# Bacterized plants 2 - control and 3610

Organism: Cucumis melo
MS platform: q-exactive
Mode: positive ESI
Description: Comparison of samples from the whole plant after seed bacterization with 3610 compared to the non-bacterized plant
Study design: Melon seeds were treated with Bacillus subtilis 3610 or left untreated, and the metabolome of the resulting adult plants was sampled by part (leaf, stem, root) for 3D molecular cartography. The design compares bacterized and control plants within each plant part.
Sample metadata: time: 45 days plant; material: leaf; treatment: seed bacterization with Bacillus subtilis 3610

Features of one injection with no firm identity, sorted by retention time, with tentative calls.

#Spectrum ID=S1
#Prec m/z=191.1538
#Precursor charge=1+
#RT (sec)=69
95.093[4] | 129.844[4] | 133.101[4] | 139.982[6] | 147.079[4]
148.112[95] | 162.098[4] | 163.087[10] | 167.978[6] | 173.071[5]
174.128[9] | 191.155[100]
Small ions: 174.128 C12H16N+, 148.112 C10H14N+. Formula candidates: C12H19N2+ 0.54. If right, neutral C12H18N2, [M+H]+.

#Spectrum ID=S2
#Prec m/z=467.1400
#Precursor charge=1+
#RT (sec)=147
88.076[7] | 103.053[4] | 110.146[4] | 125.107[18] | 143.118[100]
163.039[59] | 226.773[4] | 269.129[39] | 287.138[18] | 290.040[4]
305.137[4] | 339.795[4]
Small ions: 143.118 C7H15N2O+, 125.107 C7H13N2+, 88.076 C4H10NO+.

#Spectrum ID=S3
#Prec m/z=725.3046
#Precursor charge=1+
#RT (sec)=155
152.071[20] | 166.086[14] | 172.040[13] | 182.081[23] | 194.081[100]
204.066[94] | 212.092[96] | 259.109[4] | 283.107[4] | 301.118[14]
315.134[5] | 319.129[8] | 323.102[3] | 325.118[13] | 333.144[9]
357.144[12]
Small ions: 152.071 C8H10NO2+. Formula candidates: C39H46N2NaO10+ 0.08.

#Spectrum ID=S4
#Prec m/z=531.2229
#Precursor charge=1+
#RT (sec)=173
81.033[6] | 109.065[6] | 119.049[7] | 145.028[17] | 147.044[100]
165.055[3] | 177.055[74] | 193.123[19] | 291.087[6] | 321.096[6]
Peaks explained: 193.123 C12H17O2+, 177.055 C10H9O3+, 147.044 C9H7O2+. Best ion formula, uncertain: C28H35O10+. Estimated probability 0.66.

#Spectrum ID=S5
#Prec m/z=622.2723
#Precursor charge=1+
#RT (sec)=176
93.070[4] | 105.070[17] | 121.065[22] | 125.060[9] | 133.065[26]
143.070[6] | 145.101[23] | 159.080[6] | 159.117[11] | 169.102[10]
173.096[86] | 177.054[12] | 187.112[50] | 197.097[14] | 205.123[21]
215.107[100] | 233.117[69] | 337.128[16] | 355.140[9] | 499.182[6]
Fragments: 233.117 C14H17O3+, 215.107 C14H15O2+, 187.112 C13H15O+, 173.096 C12H13O+. Best ion formula, uncertain: C27H44NO15+. Estimated probability 0.51.

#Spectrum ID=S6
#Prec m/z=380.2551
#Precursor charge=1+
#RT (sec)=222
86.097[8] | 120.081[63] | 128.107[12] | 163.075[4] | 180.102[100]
Formula candidates: C20H34N3O4+ 0.87. If right, neutral C20H33N3O4, [M+H]+. Assuming C20H34N3O4+: main product ions: 180.102 C10H14NO2+, 128.107 C7H14NO+, 120.081 C8H10N+, 86.097 C5H12N+.

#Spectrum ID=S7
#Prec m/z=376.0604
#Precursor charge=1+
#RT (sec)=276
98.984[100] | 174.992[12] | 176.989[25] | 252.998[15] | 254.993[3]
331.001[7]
Best ion formula, uncertain: C10H26Cl3NO5P+. Another ion of the same compound would help confirm this. Estimated probability 0.50.

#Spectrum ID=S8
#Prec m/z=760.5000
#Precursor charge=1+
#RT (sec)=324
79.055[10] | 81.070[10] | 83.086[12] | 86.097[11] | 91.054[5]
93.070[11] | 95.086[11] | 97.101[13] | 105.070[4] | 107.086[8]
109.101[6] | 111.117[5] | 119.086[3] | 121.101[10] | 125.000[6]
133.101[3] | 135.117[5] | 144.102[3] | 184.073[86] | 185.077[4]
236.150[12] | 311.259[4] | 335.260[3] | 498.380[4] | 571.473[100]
Small ions: 97.101 C7H13+, 95.086 C7H11+, 93.070 C7H9+, 86.097 C5H12N+, 83.086 C6H11+.
